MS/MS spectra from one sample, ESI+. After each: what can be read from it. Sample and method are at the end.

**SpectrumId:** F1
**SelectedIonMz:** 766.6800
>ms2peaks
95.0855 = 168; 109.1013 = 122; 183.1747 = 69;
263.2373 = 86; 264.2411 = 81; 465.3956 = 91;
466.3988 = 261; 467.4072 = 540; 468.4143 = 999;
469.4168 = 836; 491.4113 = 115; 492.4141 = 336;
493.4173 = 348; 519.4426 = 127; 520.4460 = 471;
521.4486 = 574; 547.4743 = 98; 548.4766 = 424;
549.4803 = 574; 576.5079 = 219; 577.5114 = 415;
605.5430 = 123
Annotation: By mass alone: 109.1013 C8H13+, 95.0855 C7H11+. tR 26.1 min.

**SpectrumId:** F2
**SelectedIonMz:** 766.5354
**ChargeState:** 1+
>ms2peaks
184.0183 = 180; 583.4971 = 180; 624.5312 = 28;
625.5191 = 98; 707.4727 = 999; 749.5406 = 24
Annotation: Best ion formula, uncertain: C41H78NNaO8P+. Much of the strong signal is not assigned to this ion. tR 18.1 min.

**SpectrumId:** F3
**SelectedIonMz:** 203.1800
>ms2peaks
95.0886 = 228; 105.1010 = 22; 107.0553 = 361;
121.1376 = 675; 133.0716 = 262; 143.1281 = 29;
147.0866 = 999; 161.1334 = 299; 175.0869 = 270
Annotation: Losses from the precursor: C3H6 to 161.1334. By mass alone: 161.1334 C12H17+. tR 29.4 min.

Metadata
Mass spectrometer: LTQ Velos ETD
Method: LC-MS/MS lipidomics positive mode
Run type: pooled QC
Dataset: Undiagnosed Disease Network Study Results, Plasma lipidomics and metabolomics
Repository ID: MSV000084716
